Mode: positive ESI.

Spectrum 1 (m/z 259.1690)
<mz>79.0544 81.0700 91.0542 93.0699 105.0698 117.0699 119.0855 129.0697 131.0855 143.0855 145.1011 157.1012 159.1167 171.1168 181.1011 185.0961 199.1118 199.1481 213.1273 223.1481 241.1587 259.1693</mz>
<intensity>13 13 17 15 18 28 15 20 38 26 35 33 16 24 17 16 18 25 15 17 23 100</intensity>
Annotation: Precursor loses H2O to 241.1587, 2 H2O to 223.1481, C2H6O to 213.1273, C2H4O2 to 199.1481. Small ions: 171.1168 C13H15+, 159.1167 C12H15+, 157.1012 C12H13+, 145.1011 C11H13+, 143.0855 C11H11+, 131.0855 C10H11+, 129.0697 C10H9+, 119.0855 C9H11+, 117.0699 C9H9+, 105.0698 C8H9+, 93.0699 C7H9+, 91.0542 C7H7+, 81.0700 C6H9+, 79.0544 C6H7+. Elutes at 258 s.

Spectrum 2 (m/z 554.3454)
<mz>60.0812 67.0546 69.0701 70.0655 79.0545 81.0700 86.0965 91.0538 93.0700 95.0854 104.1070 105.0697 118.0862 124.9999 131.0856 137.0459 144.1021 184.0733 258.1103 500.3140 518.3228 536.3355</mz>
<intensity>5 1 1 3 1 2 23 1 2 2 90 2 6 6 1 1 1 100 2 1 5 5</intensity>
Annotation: A weak lead: PC 18:0;O, C26H52NO9P, [M+H]+. Elutes at 259 s.
Peaks:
60.0812 C3H10N+
86.0965 C5H12N+
104.1070 C5H14NO+
118.0862 C5H12NO2+
124.9999 C2H6O4P+
184.0733 C5H15NO4P+
518.3228 C26H49NO7P+ (2 H2O lost)
536.3355 C26H51NO8P+ (H2O lost)

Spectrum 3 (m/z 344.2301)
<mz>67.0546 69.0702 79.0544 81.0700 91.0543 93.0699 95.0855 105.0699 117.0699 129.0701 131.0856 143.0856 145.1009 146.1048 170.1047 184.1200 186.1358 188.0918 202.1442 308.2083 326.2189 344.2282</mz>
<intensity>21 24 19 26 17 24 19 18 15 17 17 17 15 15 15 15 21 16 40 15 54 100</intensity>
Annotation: Precursor loses H2O to 326.2189, 2 H2O to 308.2083. Small ions: 145.1009 C11H13+, 143.0856 C11H11+, 131.0856 C10H11+, 129.0701 C10H9+, 117.0699 C9H9+, 105.0699 C8H9+, 95.0855 C7H11+, 93.0699 C7H9+, 91.0543 C7H7+, 81.0700 C6H9+, 79.0544 C6H7+, 69.0702 C5H9+, 67.0546 C5H7+. Elutes at 264 s.

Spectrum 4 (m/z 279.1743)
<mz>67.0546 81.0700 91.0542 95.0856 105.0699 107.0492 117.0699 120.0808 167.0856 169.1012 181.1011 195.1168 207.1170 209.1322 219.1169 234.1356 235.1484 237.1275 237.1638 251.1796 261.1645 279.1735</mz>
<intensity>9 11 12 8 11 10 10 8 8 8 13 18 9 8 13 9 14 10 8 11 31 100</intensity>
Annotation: Precursor loses H2O to 261.1645, CO to 251.1796, C2H2O to 237.1638, C3H6 to 237.1275. Small ions: 169.1012 C13H13+, 117.0699 C9H9+, 107.0492 C7H7O+, 105.0699 C8H9+, 95.0856 C7H11+, 91.0542 C7H7+, 81.0700 C6H9+, 67.0546 C5H7+. Elutes at 269 s.

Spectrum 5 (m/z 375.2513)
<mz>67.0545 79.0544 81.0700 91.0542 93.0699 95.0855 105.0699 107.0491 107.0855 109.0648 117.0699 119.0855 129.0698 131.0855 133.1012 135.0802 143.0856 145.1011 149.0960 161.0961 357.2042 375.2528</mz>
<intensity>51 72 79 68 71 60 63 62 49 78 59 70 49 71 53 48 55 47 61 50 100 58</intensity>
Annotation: C23H35O4+; most likely C23H34O4 as [M+H]+. No structure assigned. Elutes at 269 s.
Peaks:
67.0545 C5H7+
79.0544 C6H7+
81.0700 C6H9+
91.0542 C7H7+
93.0699 C7H9+
95.0855 C7H11+
105.0699 C8H9+
107.0491 C7H7O+
107.0855 C8H11+
109.0648 C7H9O+
117.0699 C9H9+
119.0855 C9H11+
129.0698 C10H9+
131.0855 C10H11+
133.1012 C10H13+
135.0802 C9H11O+
143.0856 C11H11+
145.1011 C11H13+
149.0960 C10H13O+
161.0961 C11H13O+
375.2528 precursor

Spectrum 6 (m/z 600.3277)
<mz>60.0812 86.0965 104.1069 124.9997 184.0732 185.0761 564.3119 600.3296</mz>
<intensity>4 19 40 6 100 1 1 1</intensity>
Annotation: C30H51NO9P+; most likely C30H50NO9P as [M+H]+. No structure assigned. Elutes at 270 s.
Peaks:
60.0812 C3H10N+
86.0965 C5H12N+
104.1069 C5H14NO+
124.9997 C2H6O4P+
184.0732 C5H15NO4P+
600.3296 precursor

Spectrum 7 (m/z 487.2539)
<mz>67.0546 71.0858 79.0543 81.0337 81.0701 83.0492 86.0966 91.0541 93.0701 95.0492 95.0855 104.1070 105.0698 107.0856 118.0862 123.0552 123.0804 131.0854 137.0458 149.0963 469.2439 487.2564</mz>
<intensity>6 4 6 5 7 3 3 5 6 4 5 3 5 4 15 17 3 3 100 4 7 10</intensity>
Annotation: Small ions: 137.0458 C5H5N4O+, 123.0552 C6H7N2O+, 118.0862 C5H12NO2+, 95.0855 C7H11+, 93.0701 C7H9+, 81.0701 C6H9+, 79.0543 C6H7+, 67.0546 C5H7+. Candidate ion formulas, none certain: C25H35N4O6+ 0.11. Elutes at 275 s.

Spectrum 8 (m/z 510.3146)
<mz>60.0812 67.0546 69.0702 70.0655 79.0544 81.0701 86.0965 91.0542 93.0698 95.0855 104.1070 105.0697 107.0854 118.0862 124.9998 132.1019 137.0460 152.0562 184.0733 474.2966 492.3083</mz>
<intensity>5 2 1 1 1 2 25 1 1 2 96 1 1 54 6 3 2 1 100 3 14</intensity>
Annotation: Small ions: 118.0862 C5H12NO2+, 104.1070 C5H14NO+, 86.0965 C5H12N+. Elutes at 275 s.

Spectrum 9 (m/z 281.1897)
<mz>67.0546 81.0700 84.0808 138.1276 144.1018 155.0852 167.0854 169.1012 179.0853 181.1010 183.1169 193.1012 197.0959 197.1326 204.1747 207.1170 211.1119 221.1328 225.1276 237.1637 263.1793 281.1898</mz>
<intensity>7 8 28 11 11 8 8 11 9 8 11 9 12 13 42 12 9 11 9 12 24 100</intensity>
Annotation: Precursor loses H2O to 263.1793, C4H8 to 225.1276. Small ions: 169.1012 C13H13+, 155.0852 C12H11+, 81.0700 C6H9+, 67.0546 C5H7+. Elutes at 276 s.

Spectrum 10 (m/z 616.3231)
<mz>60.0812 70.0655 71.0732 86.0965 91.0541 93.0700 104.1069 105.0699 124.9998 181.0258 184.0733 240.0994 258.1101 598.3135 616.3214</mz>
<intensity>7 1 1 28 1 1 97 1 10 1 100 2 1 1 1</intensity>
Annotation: A weak lead: LPC 22:6;O3, C30H50NO10P, [M+H]+. Elutes at 277 s.
Peaks:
60.0812 C3H10N+
86.0965 C5H12N+
104.1069 C5H14NO+
124.9998 C2H6O4P+
184.0733 C5H15NO4P+
616.3214 precursor

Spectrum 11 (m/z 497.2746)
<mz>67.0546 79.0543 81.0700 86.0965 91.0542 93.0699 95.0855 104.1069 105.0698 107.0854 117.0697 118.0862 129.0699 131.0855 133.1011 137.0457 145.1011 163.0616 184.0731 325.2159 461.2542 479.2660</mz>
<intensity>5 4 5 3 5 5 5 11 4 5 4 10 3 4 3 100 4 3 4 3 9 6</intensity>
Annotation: Small ions: 137.0457 C5H5N4O+, 118.0862 C5H12NO2+, 104.1069 C5H14NO+, 67.0546 C5H7+. Candidate ion formulas, none certain: C27H37N4O5+ 0.09. Elutes at 277 s.

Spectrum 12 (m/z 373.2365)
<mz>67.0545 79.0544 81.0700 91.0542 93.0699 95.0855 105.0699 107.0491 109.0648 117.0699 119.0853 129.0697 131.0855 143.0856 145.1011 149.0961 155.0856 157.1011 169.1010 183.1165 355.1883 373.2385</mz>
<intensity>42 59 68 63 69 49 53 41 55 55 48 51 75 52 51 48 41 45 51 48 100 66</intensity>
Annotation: C23H33O4+; most likely C23H32O4 as [M+H]+. No structure assigned. Elutes at 278 s.
Possible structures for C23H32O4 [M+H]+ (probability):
Prorenoate, CC12CCC(=O)C=C1C1CC1C1C2CCC2(C)C1CCC2(O)CCC(=O)O 0.08
CCC=CCC(O)C=CC=CCC=CC=CC(C=O)CC=CCCOC=O 0.06
none of these 0.86
Peaks:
67.0545 C5H7+
79.0544 C6H7+
81.0700 C6H9+
91.0542 C7H7+
93.0699 C7H9+
95.0855 C7H11+
105.0699 C8H9+
107.0491 C7H7O+
109.0648 C7H9O+
117.0699 C9H9+
119.0853 C9H11+
129.0697 C10H9+
131.0855 C10H11+
143.0856 C11H11+
145.1011 C11H13+
149.0961 C10H13O+
155.0856 C12H11+
157.1011 C12H13+
169.1010 C13H13+
183.1165 C14H15+
373.2385 precursor

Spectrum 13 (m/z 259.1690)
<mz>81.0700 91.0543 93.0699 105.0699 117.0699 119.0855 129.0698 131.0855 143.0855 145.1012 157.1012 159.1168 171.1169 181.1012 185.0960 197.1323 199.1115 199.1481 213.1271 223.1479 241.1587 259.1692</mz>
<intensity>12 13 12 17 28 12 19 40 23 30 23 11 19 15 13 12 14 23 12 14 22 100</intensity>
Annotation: Precursor loses H2O to 241.1587, 2 H2O to 223.1479, C2H6O to 213.1271, C2H4O2 to 199.1481. Small ions: 171.1169 C13H15+, 159.1168 C12H15+, 157.1012 C12H13+, 145.1012 C11H13+, 143.0855 C11H11+, 131.0855 C10H11+, 129.0698 C10H9+, 119.0855 C9H11+, 117.0699 C9H9+, 105.0699 C8H9+, 93.0699 C7H9+, 91.0543 C7H7+, 81.0700 C6H9+. Elutes at 281 s.

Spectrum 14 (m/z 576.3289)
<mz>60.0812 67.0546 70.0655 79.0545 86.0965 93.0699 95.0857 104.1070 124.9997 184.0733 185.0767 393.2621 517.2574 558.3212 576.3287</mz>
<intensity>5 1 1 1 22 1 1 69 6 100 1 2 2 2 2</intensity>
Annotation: C28H51NO9P+; most likely C28H50NO9P as [M+H]+. No structure assigned. Elutes at 284 s.
Peaks:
60.0812 C3H10N+
86.0965 C5H12N+
104.1070 C5H14NO+
124.9997 C2H6O4P+
184.0733 C5H15NO4P+
576.3287 precursor

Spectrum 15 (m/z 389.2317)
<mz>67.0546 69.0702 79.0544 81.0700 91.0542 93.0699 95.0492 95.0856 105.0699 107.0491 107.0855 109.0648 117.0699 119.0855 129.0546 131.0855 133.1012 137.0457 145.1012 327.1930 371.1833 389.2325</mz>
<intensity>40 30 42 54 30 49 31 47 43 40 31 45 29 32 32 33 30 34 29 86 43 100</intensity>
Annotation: Tentative composition C23H33O5+. Elutes at 286 s.
Peaks:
67.0546 C5H7+
69.0702 C5H9+
79.0544 C6H7+
81.0700 C6H9+
91.0542 C7H7+
93.0699 C7H9+
95.0492 C6H7O+
95.0856 C7H11+
105.0699 C8H9+
107.0491 C7H7O+
107.0855 C8H11+
109.0648 C7H9O+
117.0699 C9H9+
119.0855 C9H11+
129.0546 C6H9O3+
131.0855 C10H11+
133.1012 C10H13+
145.1012 C11H13+
389.2325 precursor

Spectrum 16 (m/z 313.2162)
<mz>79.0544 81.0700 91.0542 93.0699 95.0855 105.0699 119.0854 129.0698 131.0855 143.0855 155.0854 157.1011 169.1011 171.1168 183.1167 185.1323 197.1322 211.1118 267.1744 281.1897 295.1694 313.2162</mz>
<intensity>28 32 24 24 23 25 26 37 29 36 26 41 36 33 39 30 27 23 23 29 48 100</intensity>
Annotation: Ion formula C21H29O2+; adduct and structure open. Elutes at 288 s.
Peaks:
79.0544 C6H7+
81.0700 C6H9+
91.0542 C7H7+
93.0699 C7H9+
95.0855 C7H11+
105.0699 C8H9+
119.0854 C9H11+
129.0698 C10H9+
131.0855 C10H11+
143.0855 C11H11+
155.0854 C12H11+
157.1011 C12H13+
169.1011 C13H13+
171.1168 C13H15+
183.1167 C14H15+
185.1323 C14H17+
197.1322 C15H17+
211.1118 C15H15O+
267.1744 C19H23O+ (C2H6O lost)
281.1897 C20H25O+ (CH4O lost)
313.2162 precursor

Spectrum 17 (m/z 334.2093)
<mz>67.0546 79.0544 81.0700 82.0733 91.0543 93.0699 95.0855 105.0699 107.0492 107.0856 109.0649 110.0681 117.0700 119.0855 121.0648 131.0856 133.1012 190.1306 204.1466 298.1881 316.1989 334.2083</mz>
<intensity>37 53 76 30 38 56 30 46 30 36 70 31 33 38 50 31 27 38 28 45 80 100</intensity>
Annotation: Ion formula C20H29O4+; adduct and structure open. What was isolated is the M+1 isotope of that ion. Elutes at 291 s.

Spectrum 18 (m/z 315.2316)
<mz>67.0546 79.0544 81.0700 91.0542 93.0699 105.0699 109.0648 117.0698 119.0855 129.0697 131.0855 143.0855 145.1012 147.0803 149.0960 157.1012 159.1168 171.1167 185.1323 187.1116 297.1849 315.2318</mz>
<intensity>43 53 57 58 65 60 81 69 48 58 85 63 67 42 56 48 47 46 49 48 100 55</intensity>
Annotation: Ion formula C21H31O2+; adduct and structure open. This scan alone may not settle the call. Elutes at 293 s.
Possible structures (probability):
5beta-dihydrodeoxycorticosterone, CC12CCC(=O)CC1CCC1C2CCC2(C)C(C(=O)CO)CCC12 as [M+H-H2O]+ 0.21
17alpha-hydroxypregnenolone, CC(=O)C1(O)CCC2C3CC=C4CC(O)CCC4(C)C3CCC21C as [M+H-H2O]+ 0.11
11alpha-Hydroxy-5beta-pregnane-3,20-dione, CC(=O)C1CCC2C3CCC4CC(=O)CCC4(C)C3C(O)CC12C as [M+H-H2O]+ 0.11
12-hydroxypregnane-3,20-dione, CC(=O)C1CCC2C3CCC4CC(=O)CCC4(C)C3CC(O)C12C as [M+H-H2O]+ 0.05
16-Dehydropregnenolone, CC(=O)C1=CCC2C3CC=C4CC(O)CCC4(C)C3CCC12C as [M+H]+ 0.04
none of these 0.48
Peaks:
67.0546 C5H7+
79.0544 C6H7+
81.0700 C6H9+
91.0542 C7H7+
93.0699 C7H9+
105.0699 C8H9+
109.0648 C7H9O+
117.0698 C9H9+
119.0855 C9H11+
129.0697 C10H9+
131.0855 C10H11+
143.0855 C11H11+
145.1012 C11H13+
147.0803 C10H11O+
149.0960 C10H13O+
157.1012 C12H13+
159.1168 C12H15+
171.1167 C13H15+
185.1323 C14H17+
187.1116 C13H15O+
315.2318 precursor

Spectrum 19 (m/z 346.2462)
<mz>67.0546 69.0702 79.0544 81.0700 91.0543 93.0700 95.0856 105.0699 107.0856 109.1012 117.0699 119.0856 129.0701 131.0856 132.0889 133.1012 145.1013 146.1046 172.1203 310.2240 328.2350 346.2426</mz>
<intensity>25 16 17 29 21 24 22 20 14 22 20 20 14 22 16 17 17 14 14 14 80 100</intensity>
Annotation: Ion formula C22H33O3+; adduct and structure open. What was isolated is the M+1 isotope of that ion. Elutes at 299 s.

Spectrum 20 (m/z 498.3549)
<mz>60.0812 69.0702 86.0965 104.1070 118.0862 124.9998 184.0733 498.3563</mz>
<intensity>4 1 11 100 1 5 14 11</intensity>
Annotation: C24H53NO7P+; most likely C24H52NO7P as [M+H]+. No structure assigned. Elutes at 300 s.
Possible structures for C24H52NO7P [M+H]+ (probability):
1-O-(1-hydroxyhexadecyl)-glycero-3-phosphocholine, CCCCCCCCCCCCCCCC(O)OCC(O)COP(=O)([O-])OCC[N+](C)(C)C 0.30
CCCCCCCCCCCCCCC(O)COCC(O)COP(=O)([O-])OCC[N+](C)(C)C (in silico) 0.03
none of these 0.67
Peaks:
86.0965 C5H12N+
104.1070 C5H14NO+
124.9998 C2H6O4P+
184.0733 C5H15NO4P+
498.3563 precursor

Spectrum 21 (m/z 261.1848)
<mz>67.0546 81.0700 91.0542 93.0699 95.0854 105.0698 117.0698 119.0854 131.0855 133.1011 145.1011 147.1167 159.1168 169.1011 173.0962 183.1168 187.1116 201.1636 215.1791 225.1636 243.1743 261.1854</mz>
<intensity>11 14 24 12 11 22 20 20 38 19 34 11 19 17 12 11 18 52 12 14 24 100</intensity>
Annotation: A weak lead: FA 17:4;O, C17H26O3, [M+H-H2O]+. Elutes at 306 s.
Peaks:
67.0546 C5H7+
81.0700 C6H9+
91.0542 C7H7+
93.0699 C7H9+
95.0854 C7H11+
105.0698 C8H9+
117.0698 C9H9+
119.0854 C9H11+
131.0855 C10H11+
133.1011 C10H13+
145.1011 C11H13+
147.1167 C11H15+
159.1168 C12H15+
173.0962 C12H13O+ (C5H12O lost)
183.1168 C14H15+ (C3H10O2 lost)
187.1116 C13H15O+ (C4H10O lost)
201.1636 C15H21+ (C2H4O2 lost)
215.1791 C16H23+ (CH2O2 lost)
225.1636 C17H21+ (2 H2O lost)
243.1743 C17H23O+ (H2O lost)
261.1854 precursor

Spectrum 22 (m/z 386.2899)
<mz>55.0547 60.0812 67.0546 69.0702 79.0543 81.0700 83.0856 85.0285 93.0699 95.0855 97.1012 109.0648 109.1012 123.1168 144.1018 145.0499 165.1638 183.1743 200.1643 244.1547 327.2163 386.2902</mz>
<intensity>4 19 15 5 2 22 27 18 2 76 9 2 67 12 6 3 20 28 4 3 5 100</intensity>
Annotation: C21H40NO5+; most likely C21H39NO5 as [M+H]+. No structure assigned. Elutes at 309 s.
Peaks:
55.0547 C4H7+
60.0812 C3H10N+
67.0546 C5H7+
69.0702 C5H9+
81.0700 C6H9+
83.0856 C6H11+
85.0285 C4H5O2+
95.0855 C7H11+
97.1012 C7H13+
109.1012 C8H13+
123.1168 C9H15+
144.1018 C7H14NO2+
145.0499 C6H9O4+
165.1638 C12H21+
183.1743 C12H23O+
200.1643 C11H22NO2+
327.2163 C18H31O5+ (C3H9N lost)
386.2902 precursor

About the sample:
Source given for the study: environmental samples
Instrument: Q Exactive
Method: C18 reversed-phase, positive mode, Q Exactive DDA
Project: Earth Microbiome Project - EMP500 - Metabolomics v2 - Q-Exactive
